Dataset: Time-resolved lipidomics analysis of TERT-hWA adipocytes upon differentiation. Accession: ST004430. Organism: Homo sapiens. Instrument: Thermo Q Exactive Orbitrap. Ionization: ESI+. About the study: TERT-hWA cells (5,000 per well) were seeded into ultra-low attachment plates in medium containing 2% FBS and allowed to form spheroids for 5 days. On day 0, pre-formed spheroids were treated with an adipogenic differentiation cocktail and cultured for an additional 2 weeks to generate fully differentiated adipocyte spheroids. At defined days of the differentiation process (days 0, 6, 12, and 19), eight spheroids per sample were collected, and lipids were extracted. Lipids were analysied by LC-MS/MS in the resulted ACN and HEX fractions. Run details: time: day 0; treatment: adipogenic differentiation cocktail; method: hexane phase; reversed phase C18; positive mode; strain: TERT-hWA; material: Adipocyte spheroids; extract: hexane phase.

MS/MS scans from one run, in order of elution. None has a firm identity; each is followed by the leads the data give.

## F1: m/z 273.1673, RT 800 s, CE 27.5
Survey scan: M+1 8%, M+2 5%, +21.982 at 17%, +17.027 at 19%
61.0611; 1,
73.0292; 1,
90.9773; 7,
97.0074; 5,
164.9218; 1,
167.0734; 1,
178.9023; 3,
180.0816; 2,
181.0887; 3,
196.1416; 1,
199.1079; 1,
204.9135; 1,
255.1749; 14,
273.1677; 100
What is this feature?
Ion formula C12H26NaO5+; adduct and structure open. This ion alone may not settle the call.

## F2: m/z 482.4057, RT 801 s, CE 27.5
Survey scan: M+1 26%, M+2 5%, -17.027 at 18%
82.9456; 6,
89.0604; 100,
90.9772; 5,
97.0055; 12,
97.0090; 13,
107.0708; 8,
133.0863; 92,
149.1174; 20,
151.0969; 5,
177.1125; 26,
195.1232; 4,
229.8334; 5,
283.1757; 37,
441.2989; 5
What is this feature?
Likely formula C25H52O7 ([M+NH4]+, ion C25H56NO7+). Likely class: Organooxygen compounds.
Peak formulas, by exact mass: 107.0708 = C4H11O3+; 149.1174 = C7H17O3+; 151.0969 = C6H15O4+; 195.1232 = C8H19O5+; 283.1757 = C12H27O7+
Possible structures for C25H52O7 [M+NH4]+ (probability): CCCCCCCCCCCCCOCCOCCOCCOCCOCCOCCO 27%; CCCCCCCCCCCC(C)OCCOCCOCCOCCOCCOCCO (in silico) 8%; something else 65%

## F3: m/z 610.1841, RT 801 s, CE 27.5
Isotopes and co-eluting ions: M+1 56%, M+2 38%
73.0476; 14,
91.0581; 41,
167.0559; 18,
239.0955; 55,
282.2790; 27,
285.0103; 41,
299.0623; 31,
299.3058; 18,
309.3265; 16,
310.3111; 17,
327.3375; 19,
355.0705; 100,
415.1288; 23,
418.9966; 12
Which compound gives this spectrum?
Reads as siloxane background ion.

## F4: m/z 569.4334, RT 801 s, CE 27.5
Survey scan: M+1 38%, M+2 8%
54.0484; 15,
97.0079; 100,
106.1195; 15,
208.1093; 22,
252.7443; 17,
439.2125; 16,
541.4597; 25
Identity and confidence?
Ion formula C35H62KO3+; adduct and structure open. This ion alone may not settle the call. Some main peaks are unassigned, so the spectrum may be mixed.

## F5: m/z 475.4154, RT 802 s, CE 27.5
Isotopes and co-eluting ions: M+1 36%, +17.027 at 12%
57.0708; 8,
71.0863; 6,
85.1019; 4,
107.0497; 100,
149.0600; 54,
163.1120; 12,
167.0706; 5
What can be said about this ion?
[M+H]+ of C31H54O3; probably octadecyl 3-(3-tert-butyl-4-hydroxyphenyl)propanoate, CCCCCCCCCCCCCCCCCCOC(=O)CCc1ccc(O)c(C(C)(C)C)c1 or a near isomer. Likely class: Fatty Acyls.
Peak formulas, by exact mass: 57.0708 = C4H9+; 71.0863 = C5H11+; 85.1019 = C6H13+; 107.0497 = C7H7O+; 149.0600 = C9H9O2+; 163.1120 = C11H15O+; 167.0706 = C9H11O3+
Possible structures for C31H54O3 [M+H]+ (probability): octadecyl 3-(3-tert-butyl-4-hydroxyphenyl)propanoate, CCCCCCCCCCCCCCCCCCOC(=O)CCc1ccc(O)c(C(C)(C)C)c1 71%; tetradecyl 3-(3,5-ditert-butyl-4-hydroxyphenyl)propanoate, CCCCCCCCCCCCCCOC(=O)CCc1cc(C(C)(C)C)c(O)c(C(C)(C)C)c1 4%; something else 25%

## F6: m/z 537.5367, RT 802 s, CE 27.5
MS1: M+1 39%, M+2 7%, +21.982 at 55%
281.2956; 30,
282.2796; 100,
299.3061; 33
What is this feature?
[M+H]+ of C34H68N2O2; probably N-[2-(hexadecanoylamino)ethyl]hexadecanamide, CCCCCCCCCCCCCCCC(=O)NCCNC(=O)CCCCCCCCCCCCCCC or a near isomer. Likely class: Fatty Acyls.
Peak formulas, by exact mass: 281.2956 = C18H37N2+; 282.2796 = C18H36NO+; 299.3061 = C18H39N2O+
Possible structures for C34H68N2O2 [M+H]+ (probability): N-[2-(hexadecanoylamino)ethyl]hexadecanamide, CCCCCCCCCCCCCCCC(=O)NCCNC(=O)CCCCCCCCCCCCCCC 73%; 2-hexyl-N-[2-(2-hexyldecanoylamino)ethyl]decanamide, CCCCCCCCC(CCCCCC)C(=O)NCCNC(=O)C(CCCCCC)CCCCCCCC 4%; something else 23%

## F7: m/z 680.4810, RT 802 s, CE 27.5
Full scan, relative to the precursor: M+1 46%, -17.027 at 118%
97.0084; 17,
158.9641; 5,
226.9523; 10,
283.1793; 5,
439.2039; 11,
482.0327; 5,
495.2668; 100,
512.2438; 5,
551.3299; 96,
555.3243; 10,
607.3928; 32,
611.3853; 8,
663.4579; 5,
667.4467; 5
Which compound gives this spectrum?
Tentatively Tris(2,4-di-tert-butylphenyl)phosphate, CC(C)(C)c1ccc(OP(=O)(Oc2ccc(C(C)(C)C)cc2C(C)(C)C)Oc2ccc(C(C)(C)C)cc2C(C)(C)C)c(C(C)(C)C)c1 (C42H63O4P, [M+NH4]+). Likely class: Organic phosphoric acids and derivatives.
Peak formulas, by exact mass: 439.2039 = C26H32O4P+; 495.2668 = C30H40O4P+; 551.3299 = C34H48O4P+; 607.3928 = C38H56O4P+
Possible structures for C42H63O4P [M+NH4]+ (probability): Tris(2,4-di-tert-butylphenyl)phosphate, CC(C)(C)c1ccc(OP(=O)(Oc2ccc(C(C)(C)C)cc2C(C)(C)C)Oc2ccc(C(C)(C)C)cc2C(C)(C)C)c(C(C)(C)C)c1 63%; something else 37%

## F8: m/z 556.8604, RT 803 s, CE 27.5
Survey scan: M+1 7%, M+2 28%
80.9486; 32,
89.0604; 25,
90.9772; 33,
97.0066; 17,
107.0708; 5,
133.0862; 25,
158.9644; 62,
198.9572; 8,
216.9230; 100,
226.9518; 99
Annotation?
Reads as inorganic or metal-containing ion.

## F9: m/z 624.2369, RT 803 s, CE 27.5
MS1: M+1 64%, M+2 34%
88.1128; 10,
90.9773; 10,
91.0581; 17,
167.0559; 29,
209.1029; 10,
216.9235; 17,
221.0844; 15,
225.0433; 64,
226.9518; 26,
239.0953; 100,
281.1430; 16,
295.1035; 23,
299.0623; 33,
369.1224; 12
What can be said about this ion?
Reads as siloxane background ion.

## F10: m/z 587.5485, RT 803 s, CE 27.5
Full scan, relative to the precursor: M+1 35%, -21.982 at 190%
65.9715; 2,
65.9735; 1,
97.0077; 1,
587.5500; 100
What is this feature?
Ion formula C36H72N2NaO2+; adduct and structure open. This ion alone may not settle the call.

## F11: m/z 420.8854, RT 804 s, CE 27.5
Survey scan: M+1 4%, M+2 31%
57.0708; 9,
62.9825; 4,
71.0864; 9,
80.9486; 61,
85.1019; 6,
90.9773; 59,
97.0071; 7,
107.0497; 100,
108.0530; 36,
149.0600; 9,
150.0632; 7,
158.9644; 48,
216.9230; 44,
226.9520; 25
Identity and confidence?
Reads as inorganic or metal-containing ion.

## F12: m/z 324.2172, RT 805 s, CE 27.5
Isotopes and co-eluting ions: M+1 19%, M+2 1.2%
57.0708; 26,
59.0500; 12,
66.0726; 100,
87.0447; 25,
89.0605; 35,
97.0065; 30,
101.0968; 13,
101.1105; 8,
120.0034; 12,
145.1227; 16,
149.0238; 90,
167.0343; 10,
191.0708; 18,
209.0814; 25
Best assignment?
Ion formula probably C18H30NO4+. Likely class: Benzene and substituted derivatives.
Peak formulas, by exact mass: 57.0708 = C4H9+; 59.0500 = C3H7O+; 87.0447 = C4H7O2+; 101.0968 = C6H13O+; 145.1227 = C8H17O2+; 149.0238 = C8H5O3+; 167.0343 = C8H7O4+; 209.0814 = C11H13O4+

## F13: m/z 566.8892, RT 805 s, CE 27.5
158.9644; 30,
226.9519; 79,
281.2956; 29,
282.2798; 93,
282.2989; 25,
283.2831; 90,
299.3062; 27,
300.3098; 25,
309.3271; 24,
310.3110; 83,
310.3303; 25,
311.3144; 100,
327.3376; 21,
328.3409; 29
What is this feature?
Probably not a sample metabolite as such: salt cluster ion, C8O8F12Na5+. This scan alone may not settle the call. The spectrum may be mixed.

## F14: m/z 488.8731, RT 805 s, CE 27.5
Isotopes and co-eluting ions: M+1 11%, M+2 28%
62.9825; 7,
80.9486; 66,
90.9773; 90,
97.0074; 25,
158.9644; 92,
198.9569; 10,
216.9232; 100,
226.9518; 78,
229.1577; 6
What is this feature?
Reads as inorganic or metal-containing ion.

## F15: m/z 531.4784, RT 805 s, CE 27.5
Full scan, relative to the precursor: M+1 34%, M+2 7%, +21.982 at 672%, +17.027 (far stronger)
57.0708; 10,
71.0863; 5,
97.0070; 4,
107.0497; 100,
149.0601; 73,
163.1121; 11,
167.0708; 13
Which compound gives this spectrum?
[M+H]+ of C35H62O3; probably Irganox 1076, CCCCCCCCCCCCCCCCCCOC(=O)CCc1cc(C(C)(C)C)c(O)c(C(C)(C)C)c1 or a near isomer. Likely class: Fatty Acyls.
Peak formulas, by exact mass: 57.0708 = C4H9+; 71.0863 = C5H11+; 107.0497 = C7H7O+; 149.0601 = C9H9O2+; 163.1121 = C11H15O+; 167.0708 = C9H11O3+
Possible structures for C35H62O3 [M+H]+ (probability): Irganox 1076, CCCCCCCCCCCCCCCCCCOC(=O)CCc1cc(C(C)(C)C)c(O)c(C(C)(C)C)c1 77%; octadecyl 3-[3,5-di(butan-2-yl)-4-hydroxyphenyl]propanoate, CCCCCCCCCCCCCCCCCCOC(=O)CCc1cc(C(C)CC)c(O)c(C(C)CC)c1 4%; something else 19%

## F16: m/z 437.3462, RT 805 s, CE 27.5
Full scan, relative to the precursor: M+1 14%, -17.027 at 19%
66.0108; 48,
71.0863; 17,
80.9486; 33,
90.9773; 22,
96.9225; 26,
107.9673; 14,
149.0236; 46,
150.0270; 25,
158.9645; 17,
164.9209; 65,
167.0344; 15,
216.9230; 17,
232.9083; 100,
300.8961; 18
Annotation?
Ion formula C26H46NO4+; adduct and structure open. What was isolated is the M+1 isotope of that ion.

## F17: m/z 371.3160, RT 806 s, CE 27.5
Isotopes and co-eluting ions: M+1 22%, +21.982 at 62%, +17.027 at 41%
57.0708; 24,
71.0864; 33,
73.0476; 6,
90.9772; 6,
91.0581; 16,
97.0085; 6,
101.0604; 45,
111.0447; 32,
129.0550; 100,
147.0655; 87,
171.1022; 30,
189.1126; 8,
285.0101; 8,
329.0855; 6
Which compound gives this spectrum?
Tentatively Di(2-ethylhexyl) adipate, CCCCC(CC)COC(=O)CCCCC(=O)OCC(CC)CCCC (C22H42O4, [M+H]+). Likely class: Fatty Acyls.
Peak formulas, by exact mass: 57.0708 = C4H9+; 71.0864 = C5H11+; 101.0604 = C5H9O2+; 111.0447 = C6H7O2+; 129.0550 = C6H9O3+; 147.0655 = C6H11O4+; 171.1022 = C9H15O3+; 189.1126 = C9H17O4+
Possible structures for C22H42O4 [M+H]+ (probability): Di(2-ethylhexyl) adipate, CCCCC(CC)COC(=O)CCCCC(=O)OCC(CC)CCCC 67%; Dioctyl adipate, CCCCCCCCOC(=O)CCCCC(=O)OCCCCCCCC 8%; something else 25%

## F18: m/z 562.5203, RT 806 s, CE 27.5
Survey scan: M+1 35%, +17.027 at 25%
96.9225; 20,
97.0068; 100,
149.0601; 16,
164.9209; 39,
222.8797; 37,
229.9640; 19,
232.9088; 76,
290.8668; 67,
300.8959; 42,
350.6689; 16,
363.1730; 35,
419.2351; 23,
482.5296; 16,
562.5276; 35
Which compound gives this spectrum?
Reads as inorganic or metal-containing ion.

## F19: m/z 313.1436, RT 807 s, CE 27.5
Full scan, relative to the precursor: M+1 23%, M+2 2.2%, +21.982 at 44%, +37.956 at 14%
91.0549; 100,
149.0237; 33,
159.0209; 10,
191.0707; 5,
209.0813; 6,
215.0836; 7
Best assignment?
[M+H]+ of C19H20O4; probably Benzyl butyl phthalate, CCCCOC(=O)c1ccccc1C(=O)OCc1ccccc1 or a near isomer. Likely class: Benzene and substituted derivatives.
Peak formulas, by exact mass: 91.0549 = C7H7+; 149.0237 = C8H5O3+; 191.0707 = C11H11O3+; 209.0813 = C11H13O4+
Possible structures for C19H20O4 [M+H]+ (probability): Benzyl butyl phthalate, CCCCOC(=O)c1ccccc1C(=O)OCc1ccccc1 83%; something else 17%

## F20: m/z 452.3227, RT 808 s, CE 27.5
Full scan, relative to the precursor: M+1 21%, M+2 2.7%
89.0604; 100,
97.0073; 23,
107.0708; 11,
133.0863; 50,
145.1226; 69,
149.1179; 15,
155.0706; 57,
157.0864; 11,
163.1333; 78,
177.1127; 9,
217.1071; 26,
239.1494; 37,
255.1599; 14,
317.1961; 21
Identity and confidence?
[M+NH4]+ of C22H42O8, probably Bis[2-(2-butoxyethoxy)ethyl] hexandioate, CCCCOCCOCCOC(=O)CCCCC(=O)OCCOCCOCCCC.
Peak formulas, by exact mass: 89.0604 = C4H9O2+; 107.0708 = C4H11O3+; 133.0863 = C6H13O3+; 145.1226 = C8H17O2+; 149.1179 = C7H17O3+; 155.0706 = C8H11O3+; 157.0864 = C8H13O3+; 163.1333 = C8H19O3+; 177.1127 = C8H17O4+; 217.1071 = C10H17O5+; 239.1494 = C10H23O6+
Possible structures for C22H42O8 [M+NH4]+ (probability): Bis[2-(2-butoxyethoxy)ethyl] hexandioate, CCCCOCCOCCOC(=O)CCCCC(=O)OCCOCCOCCCC 71%; something else 29%

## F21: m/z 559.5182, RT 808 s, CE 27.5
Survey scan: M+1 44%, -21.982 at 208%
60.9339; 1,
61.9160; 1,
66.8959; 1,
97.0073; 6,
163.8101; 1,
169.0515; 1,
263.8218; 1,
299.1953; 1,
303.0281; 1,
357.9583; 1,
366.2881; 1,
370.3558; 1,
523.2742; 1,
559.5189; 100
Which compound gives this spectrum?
Ion formula C34H68N2NaO2+; adduct and structure open. This ion alone may not settle the call.

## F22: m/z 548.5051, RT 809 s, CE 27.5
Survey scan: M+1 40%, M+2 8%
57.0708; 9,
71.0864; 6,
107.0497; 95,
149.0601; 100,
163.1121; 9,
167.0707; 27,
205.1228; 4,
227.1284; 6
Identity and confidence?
[M+NH4]+ of C35H62O3; probably Irganox 1076, CCCCCCCCCCCCCCCCCCOC(=O)CCc1cc(C(C)(C)C)c(O)c(C(C)(C)C)c1 or a near isomer. Likely class: Fatty Acyls.
Peak formulas, by exact mass: 57.0708 = C4H9+; 71.0864 = C5H11+; 107.0497 = C7H7O+; 149.0601 = C9H9O2+; 163.1121 = C11H15O+; 167.0707 = C9H11O3+; 205.1228 = C13H17O2+
Possible structures for C35H62O3 [M+NH4]+ (probability): Irganox 1076, CCCCCCCCCCCCCCCCCCOC(=O)CCc1cc(C(C)(C)C)c(O)c(C(C)(C)C)c1 83%; something else 17%

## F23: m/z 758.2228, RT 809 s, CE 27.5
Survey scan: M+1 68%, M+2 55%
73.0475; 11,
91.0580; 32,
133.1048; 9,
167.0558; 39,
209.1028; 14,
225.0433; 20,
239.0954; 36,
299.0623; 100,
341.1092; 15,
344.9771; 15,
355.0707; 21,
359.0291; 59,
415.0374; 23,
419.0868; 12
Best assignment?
Reads as siloxane background ion.

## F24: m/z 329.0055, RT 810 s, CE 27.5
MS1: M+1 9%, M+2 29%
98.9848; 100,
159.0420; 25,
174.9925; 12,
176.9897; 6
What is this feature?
Ion formula probably C9H19Cl3O4P+. What was isolated is the M+2 isotope of that ion.

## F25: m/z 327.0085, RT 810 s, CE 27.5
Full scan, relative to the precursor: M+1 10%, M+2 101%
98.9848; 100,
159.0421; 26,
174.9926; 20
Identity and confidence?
Ion formula probably C9H19Cl3O4P+.

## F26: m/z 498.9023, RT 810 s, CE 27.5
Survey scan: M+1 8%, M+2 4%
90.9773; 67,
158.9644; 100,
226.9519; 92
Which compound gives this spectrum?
Probably not a sample metabolite as such: salt cluster ion, C7H3O10F6Na6+.

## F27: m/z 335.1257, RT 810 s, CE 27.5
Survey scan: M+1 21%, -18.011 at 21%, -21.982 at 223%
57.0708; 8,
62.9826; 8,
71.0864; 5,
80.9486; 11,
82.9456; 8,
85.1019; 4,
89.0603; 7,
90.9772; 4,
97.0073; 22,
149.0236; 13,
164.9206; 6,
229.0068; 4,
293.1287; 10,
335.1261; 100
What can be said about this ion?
Ion formula C19H20NaO4+; adduct and structure open. This ion alone may not settle the call.

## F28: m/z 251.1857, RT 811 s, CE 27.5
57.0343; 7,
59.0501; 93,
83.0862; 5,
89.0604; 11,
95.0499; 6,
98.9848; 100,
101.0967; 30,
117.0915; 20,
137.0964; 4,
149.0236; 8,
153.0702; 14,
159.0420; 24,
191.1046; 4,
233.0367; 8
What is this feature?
Likely formula C12H26O5 ([M+H]+, ion C12H27O5+). Likely class: Organooxygen compounds. The spectrum may be mixed.
Peak formulas, by exact mass: 57.0343 = C3H5O+; 59.0501 = C3H7O+; 83.0862 = C6H11+; 89.0604 = C4H9O2+; 95.0499 = C6H7O+; 101.0967 = C6H13O+; 117.0915 = C6H13O2+; 137.0964 = C9H13O+
Possible structures for C12H26O5 [M+H]+ (probability): Tetrapropylene glycol, CC(O)COC(C)COC(C)COC(C)CO 31%; 1-[2-[2-(2-hydroxypropoxy)propoxy]propoxy]propan-2-ol, CC(O)COCC(C)OCC(C)OCC(C)O 6%; 3-[3-[3-(3-hydroxypropoxy)propoxy]propoxy]propan-1-ol, OCCCOCCCOCCCOCCCO 5%; CC(O)COC(C)COCC(C)OCC(C)O 3%; something else 55%

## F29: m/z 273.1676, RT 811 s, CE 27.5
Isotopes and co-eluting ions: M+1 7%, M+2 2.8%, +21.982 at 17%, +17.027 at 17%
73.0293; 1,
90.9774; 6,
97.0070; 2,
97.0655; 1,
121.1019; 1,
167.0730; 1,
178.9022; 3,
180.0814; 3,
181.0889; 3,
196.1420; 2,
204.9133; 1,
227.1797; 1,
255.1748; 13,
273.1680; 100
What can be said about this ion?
Ion formula C12H26NaO5+; adduct and structure open. This ion alone may not settle the call.
